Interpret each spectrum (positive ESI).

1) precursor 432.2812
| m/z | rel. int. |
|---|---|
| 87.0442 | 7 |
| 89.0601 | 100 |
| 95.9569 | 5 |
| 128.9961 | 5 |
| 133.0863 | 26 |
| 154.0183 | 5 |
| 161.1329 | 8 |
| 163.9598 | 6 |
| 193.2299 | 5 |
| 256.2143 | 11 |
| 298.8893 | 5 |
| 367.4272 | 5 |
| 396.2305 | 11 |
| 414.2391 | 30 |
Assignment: Tentative composition C18H42NO10+. Energy setting: 40.
Assigned peaks: 161.1329 C12H17+; 133.0863 C6H13O3+; 89.0601 C4H9O2+; 87.0442 C4H7O2+

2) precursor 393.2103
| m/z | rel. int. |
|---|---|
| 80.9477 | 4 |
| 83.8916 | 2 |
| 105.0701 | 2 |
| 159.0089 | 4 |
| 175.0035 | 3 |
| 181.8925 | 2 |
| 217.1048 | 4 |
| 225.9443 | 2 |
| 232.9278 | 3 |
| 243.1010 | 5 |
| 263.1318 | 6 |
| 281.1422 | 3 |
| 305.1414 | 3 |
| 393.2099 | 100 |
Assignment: Tentative composition C16H34NaO9+. Another ion of the same compound would help confirm this. Energy setting: 40.

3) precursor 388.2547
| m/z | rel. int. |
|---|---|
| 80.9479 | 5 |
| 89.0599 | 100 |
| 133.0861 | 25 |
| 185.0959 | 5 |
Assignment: Likely Octaethylene glycol, OCCOCCOCCOCCOCCOCCOCCOCCO (C16H34O9, [M+NH4]+). Energy setting: 40.
Assigned peaks: 185.0959 C13H13O+; 133.0861 C6H13O3+ (piece *CCOCCOCCO); 89.0599 C4H9O2+ (piece *CCOCCO)
Chance of each structure for C16H34O9 [M+NH4]+: 0.88 Octaethylene glycol, OCCOCCOCCOCCOCCOCCOCCOCCO; 0.12 none of these

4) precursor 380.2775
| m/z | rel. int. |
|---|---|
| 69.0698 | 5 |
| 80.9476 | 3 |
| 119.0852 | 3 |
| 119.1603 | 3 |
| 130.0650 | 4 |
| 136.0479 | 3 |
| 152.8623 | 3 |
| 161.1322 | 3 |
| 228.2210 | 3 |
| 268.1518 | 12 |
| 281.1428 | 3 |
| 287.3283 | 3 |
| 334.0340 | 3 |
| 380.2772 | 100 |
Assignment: Tentative composition C20H39NNaO4+. A better scan would help confirm this. Energy setting: 40.

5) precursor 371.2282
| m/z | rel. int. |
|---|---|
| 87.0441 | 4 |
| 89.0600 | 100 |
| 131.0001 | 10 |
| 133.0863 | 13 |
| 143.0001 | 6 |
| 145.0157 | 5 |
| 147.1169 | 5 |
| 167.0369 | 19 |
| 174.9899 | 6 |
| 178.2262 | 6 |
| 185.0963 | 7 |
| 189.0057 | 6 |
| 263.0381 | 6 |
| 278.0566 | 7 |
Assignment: Tentative composition C16H35O9+. Energy setting: 40.
Assigned peaks: 185.0963 C13H13O+; 147.1169 C11H15+; 133.0863 C6H13O3+; 89.0600 C4H9O2+; 87.0441 C4H7O2+

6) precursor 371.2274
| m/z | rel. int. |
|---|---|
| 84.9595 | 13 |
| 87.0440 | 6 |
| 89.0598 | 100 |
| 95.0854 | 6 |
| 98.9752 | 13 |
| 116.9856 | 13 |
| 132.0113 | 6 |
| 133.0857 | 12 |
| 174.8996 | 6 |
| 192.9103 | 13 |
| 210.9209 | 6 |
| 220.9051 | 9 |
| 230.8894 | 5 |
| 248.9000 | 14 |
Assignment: Tentative composition C16H35O9+. A better scan would help confirm this. Energy setting: 40.
Assigned peaks: 133.0857 C6H13O3+; 95.0854 C7H11+; 89.0598 C4H9O2+; 87.0440 C4H7O2+

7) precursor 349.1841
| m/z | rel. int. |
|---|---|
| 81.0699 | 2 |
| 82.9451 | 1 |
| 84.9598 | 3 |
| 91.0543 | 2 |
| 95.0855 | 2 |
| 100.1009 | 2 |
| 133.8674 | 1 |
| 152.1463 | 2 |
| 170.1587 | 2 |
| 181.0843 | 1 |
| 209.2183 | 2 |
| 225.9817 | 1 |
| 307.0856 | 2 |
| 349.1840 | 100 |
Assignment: Composition C14H30NaO8+; not identified further. Another ion of the same compound would help confirm this. Energy setting: 40.

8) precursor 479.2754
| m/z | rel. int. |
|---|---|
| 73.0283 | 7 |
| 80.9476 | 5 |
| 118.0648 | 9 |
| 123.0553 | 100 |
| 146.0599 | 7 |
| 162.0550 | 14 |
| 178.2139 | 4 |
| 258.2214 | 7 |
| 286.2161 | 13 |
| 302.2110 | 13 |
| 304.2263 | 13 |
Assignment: Tentative composition C25H39N2O7+. Energy setting: 50.
Assigned peaks: 302.2110 C19H28NO2+; 286.2161 C19H28NO+; 258.2214 C18H28N+; 162.0550 C9H8NO2+; 146.0599 C9H8NO+; 123.0553 C6H7N2O+; 118.0648 C8H8N+; 73.0283 C3H5O2+

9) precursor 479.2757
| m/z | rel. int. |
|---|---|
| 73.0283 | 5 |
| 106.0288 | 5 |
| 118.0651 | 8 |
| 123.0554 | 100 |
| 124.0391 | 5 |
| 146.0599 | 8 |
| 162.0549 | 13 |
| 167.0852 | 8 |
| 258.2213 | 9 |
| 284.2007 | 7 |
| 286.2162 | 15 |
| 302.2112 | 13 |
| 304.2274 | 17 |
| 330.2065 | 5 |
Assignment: Tentative composition C25H39N2O7+. Energy setting: 50.
Assigned peaks: 330.2065 C20H28NO3+; 304.2274 C19H30NO2+; 302.2112 C19H28NO2+; 286.2162 C19H28NO+; 284.2007 C19H26NO+; 258.2213 C18H28N+; 167.0852 C13H11+; 162.0549 C9H8NO2+; 146.0599 C9H8NO+; 124.0391 C6H6NO2+; 123.0554 C6H7N2O+; 118.0651 C8H8N+; 106.0288 C6H4NO+; 73.0283 C3H5O2+

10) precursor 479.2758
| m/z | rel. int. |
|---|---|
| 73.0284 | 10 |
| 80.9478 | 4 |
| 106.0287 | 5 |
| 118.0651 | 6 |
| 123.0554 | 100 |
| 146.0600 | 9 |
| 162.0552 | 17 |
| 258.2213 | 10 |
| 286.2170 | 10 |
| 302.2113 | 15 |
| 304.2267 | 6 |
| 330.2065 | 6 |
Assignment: Tentative composition C25H39N2O7+. Energy setting: 50.
Assigned peaks: 330.2065 C20H28NO3+; 304.2267 C19H30NO2+; 302.2113 C19H28NO2+; 286.2170 C19H28NO+; 258.2213 C18H28N+; 162.0552 C9H8NO2+; 146.0600 C9H8NO+; 123.0554 C6H7N2O+; 118.0651 C8H8N+; 106.0287 C6H4NO+; 73.0284 C3H5O2+

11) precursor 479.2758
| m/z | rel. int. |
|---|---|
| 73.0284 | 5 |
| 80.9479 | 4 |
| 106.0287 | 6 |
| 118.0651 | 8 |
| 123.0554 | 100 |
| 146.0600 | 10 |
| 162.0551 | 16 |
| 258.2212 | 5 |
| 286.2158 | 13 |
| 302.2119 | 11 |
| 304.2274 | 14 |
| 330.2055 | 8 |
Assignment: Tentative composition C25H39N2O7+. Energy setting: 50.
Assigned peaks: 304.2274 C19H30NO2+; 302.2119 C19H28NO2+; 258.2212 C18H28N+; 162.0551 C9H8NO2+; 146.0600 C9H8NO+; 123.0554 C6H7N2O+; 118.0651 C8H8N+; 106.0287 C6H4NO+; 73.0284 C3H5O2+

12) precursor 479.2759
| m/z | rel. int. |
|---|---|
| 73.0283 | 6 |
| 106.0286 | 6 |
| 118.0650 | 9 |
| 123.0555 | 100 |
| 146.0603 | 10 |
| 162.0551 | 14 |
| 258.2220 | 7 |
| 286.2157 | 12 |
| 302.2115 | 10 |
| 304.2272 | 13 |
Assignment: Tentative composition C25H39N2O7+. Energy setting: 50.
Assigned peaks: 304.2272 C19H30NO2+; 302.2115 C19H28NO2+; 258.2220 C18H28N+; 162.0551 C9H8NO2+; 146.0603 C9H8NO+; 123.0555 C6H7N2O+; 118.0650 C8H8N+; 106.0286 C6H4NO+; 73.0283 C3H5O2+

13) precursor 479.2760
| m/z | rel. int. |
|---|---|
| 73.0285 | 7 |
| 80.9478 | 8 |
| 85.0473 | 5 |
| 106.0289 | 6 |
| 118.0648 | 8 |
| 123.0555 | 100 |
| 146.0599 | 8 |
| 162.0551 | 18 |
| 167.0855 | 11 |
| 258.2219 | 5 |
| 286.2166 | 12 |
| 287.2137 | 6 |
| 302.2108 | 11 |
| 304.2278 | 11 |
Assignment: Tentative composition C25H39N2O7+. A better scan would help confirm this. Energy setting: 50.
Assigned peaks: 304.2278 C19H30NO2+; 286.2166 C19H28NO+; 258.2219 C18H28N+; 167.0855 C13H11+; 162.0551 C9H8NO2+; 146.0599 C9H8NO+; 123.0555 C6H7N2O+; 118.0648 C8H8N+; 106.0289 C6H4NO+; 73.0285 C3H5O2+

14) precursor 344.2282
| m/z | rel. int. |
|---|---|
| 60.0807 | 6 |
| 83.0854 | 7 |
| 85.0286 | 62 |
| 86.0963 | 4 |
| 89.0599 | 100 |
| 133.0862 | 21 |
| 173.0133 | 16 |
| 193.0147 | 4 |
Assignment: [M+NH4]+ of C14H30O8; best candidate, uncertain: heptaethylene glycol, OCCOCCOCCOCCOCCOCCOCCO. Energy setting: 40.
Assigned peaks: 133.0862 C6H13O3+; 89.0599 C4H9O2+; 85.0286 C4H5O2+; 83.0854 C6H11+
Chance of each structure for C14H30O8 [M+NH4]+: 0.68 heptaethylene glycol, OCCOCCOCCOCCOCCOCCOCCO; 0.32 none of these

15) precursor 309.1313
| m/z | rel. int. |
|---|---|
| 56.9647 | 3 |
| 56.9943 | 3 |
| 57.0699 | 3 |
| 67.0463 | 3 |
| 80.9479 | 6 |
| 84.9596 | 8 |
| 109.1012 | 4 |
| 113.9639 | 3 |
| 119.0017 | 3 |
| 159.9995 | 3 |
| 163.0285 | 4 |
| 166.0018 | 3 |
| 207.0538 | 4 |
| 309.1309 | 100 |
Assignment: Composition C14H22NaO6+; not identified further. Another ion of the same compound would help confirm this. Energy setting: 40.

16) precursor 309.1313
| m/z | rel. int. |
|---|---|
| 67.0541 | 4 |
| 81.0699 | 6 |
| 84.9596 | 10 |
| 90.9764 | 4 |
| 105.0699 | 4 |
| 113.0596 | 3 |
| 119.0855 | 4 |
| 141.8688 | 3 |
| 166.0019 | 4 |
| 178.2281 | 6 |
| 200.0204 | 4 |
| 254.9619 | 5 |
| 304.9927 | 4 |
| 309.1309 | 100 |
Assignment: Composition C14H22NaO6+; not identified further. Another ion of the same compound would help confirm this. Energy setting: 40.

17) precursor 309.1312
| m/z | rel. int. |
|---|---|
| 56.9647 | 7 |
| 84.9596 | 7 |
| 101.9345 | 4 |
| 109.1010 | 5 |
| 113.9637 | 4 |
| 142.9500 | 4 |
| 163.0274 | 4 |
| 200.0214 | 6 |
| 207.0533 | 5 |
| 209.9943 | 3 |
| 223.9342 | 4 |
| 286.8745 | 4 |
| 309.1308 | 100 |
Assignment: Composition C14H22NaO6+; not identified further. Another ion of the same compound would help confirm this. Energy setting: 40.

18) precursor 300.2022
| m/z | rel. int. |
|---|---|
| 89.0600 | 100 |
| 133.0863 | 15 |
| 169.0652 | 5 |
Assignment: Likely Hexaethylene glycol, OCCOCCOCCOCCOCCOCCO (C12H26O7, [M+NH4]+). Class: Organooxygen compounds. Energy setting: 40.
Assigned peaks: 133.0863 C6H13O3+ (piece *CCOCCOCCO); 89.0600 C4H9O2+ (piece *CCOCCO)
Chance of each structure for C12H26O7 [M+NH4]+: 0.86 Hexaethylene glycol, OCCOCCOCCOCCOCCOCCO; 0.14 none of these

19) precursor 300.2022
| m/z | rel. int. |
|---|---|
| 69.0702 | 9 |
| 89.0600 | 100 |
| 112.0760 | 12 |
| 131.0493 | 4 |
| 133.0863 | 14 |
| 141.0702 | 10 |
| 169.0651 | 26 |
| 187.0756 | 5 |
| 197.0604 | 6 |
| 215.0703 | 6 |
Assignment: [M+NH4]+ of C12H26O7; best candidate, uncertain: Hexaethylene glycol, OCCOCCOCCOCCOCCOCCO. Energy setting: 40.
Assigned peaks: 141.0702 C11H9+; 133.0863 C6H13O3+; 131.0493 C9H7O+; 89.0600 C4H9O2+; 69.0702 C5H9+
Chance of each structure for C12H26O7 [M+NH4]+: 0.61 Hexaethylene glycol, OCCOCCOCCOCCOCCOCCO; 0.39 none of these

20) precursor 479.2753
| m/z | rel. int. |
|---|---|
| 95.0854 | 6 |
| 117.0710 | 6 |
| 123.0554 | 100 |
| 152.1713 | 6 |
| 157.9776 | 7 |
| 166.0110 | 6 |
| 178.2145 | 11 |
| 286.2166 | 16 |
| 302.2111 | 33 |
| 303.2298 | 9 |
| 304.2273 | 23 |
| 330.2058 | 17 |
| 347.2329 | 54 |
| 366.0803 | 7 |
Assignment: Tentative composition C25H39N2O7+. Energy setting: 30.
Assigned peaks: 347.2329 C20H31N2O3+; 304.2273 C19H30NO2+; 302.2111 C19H28NO2+; 286.2166 C19H28NO+; 123.0554 C6H7N2O+; 117.0710 C9H9+; 95.0854 C7H11+

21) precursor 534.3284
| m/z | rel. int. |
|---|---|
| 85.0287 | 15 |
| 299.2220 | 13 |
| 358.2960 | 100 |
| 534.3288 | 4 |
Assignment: Mass differences fit C6H8O6 to 358.2960. Formula candidates: C26H48NO10+, score 0.68. If right, neutral C26H44O10, [M+NH4]+. If C26H48NO10+: peaks explained: 358.2960 C20H40NO4+, 299.2220 C17H31O4+, 85.0287 C4H5O2+. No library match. Energy setting: 30.

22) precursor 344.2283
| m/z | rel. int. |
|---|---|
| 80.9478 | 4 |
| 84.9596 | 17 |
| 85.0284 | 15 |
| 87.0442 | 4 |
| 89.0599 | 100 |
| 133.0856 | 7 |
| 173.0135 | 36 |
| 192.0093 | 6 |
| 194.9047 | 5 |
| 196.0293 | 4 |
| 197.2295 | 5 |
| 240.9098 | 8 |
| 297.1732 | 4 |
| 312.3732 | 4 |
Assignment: [M+NH4]+ of C14H30O8; best candidate, uncertain: heptaethylene glycol, OCCOCCOCCOCCOCCOCCOCCO. Energy setting: 50.
Assigned peaks: 133.0856 C6H13O3+; 89.0599 C4H9O2+; 87.0442 C4H7O2+; 85.0284 C4H5O2+
Chance of each structure for C14H30O8 [M+NH4]+: 0.68 heptaethylene glycol, OCCOCCOCCOCCOCCOCCOCCO; 0.32 none of these

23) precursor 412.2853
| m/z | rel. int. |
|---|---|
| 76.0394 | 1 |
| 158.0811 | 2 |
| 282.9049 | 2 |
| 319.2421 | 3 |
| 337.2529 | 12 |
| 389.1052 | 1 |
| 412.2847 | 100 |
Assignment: Tentative composition C26H38NO3+. Energy setting: 15.
Assigned peaks: 412.2847 C26H38NO3+ (precursor); 337.2529 C24H33O+ (loss of C2H5NO2); 319.2421 C24H31+ (loss of C2H7NO3); 158.0811 C7H12NO3+; 76.0394 C2H6NO2+

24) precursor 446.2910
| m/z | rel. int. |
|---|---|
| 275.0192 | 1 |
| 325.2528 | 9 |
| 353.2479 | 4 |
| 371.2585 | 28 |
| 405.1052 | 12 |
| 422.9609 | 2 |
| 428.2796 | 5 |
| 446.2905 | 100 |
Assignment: Tentative composition C26H40NO5+. Energy setting: 15.
Assigned peaks: 446.2905 C26H40NO5+ (precursor); 428.2796 C26H38NO4+ (loss of H2O); 371.2585 C24H35O3+ (loss of C2H5NO2); 353.2479 C24H33O2+ (loss of C2H7NO3); 325.2528 C23H33O+

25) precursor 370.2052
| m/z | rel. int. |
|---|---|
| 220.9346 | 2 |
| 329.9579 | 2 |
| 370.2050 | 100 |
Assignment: Composition C19H32NO4S+; not identified further. A better scan would help confirm this. Energy setting: 10.

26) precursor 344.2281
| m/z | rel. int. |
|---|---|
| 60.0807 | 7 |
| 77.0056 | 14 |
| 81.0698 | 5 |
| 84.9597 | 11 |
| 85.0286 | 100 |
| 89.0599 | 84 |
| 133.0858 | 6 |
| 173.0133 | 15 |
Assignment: Likely heptaethylene glycol, OCCOCCOCCOCCOCCOCCOCCO (C14H30O8, [M+NH4]+). Energy setting: 50.
Assigned peaks: 133.0858 C6H13O3+ (piece *CCOCCOCCO); 89.0599 C4H9O2+ (piece *CCOCCO); 85.0286 C4H5O2+; 81.0698 C6H9+
Chance of each structure for C14H30O8 [M+NH4]+: 0.71 heptaethylene glycol, OCCOCCOCCOCCOCCOCCOCCO; 0.29 none of these

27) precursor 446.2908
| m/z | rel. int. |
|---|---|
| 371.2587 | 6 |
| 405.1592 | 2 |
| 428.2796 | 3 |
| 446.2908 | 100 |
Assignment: Likely formula C26H39NO5 ([M+H]+, ion C26H40NO5+). Class: Steroids and steroid derivatives. Energy setting: 10.
Assigned peaks: 446.2908 C26H40NO5+ (precursor); 428.2796 C26H38NO4+ (loss of H2O); 371.2587 C24H35O3+ (loss of C2H5NO2)

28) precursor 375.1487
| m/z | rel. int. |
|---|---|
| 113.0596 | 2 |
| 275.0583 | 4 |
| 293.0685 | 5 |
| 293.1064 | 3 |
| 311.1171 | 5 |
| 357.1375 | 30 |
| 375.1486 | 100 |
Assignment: Mass differences fit H2O to 357.1375. Fragments with one fitting formula: 113.0596 C6H9O2+. Formula candidates: C17H29O5P2+, score 0.34; C18H23N4O3S+, score 0.20. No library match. Energy setting: 20.

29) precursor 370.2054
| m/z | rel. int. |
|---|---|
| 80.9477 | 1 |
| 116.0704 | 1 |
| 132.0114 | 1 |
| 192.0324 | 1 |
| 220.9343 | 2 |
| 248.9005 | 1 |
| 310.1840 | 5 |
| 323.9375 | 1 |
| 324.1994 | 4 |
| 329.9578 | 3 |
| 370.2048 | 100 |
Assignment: Likely formula C19H31NO4S ([M+H]+, ion C19H32NO4S+). A better scan would help confirm this. Energy setting: 15.
Assigned peaks: 370.2048 C19H32NO4S+ (precursor); 324.1994 C18H30NO2S+ (loss of CH2O2); 310.1840 C17H28NO2S+ (loss of C2H4O2); 192.0324 C6H10NO4S+; 132.0114 C4H6NO2S+; 116.0704 C5H10NO2+

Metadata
Organism listed for the study: Homo sapiens
Project: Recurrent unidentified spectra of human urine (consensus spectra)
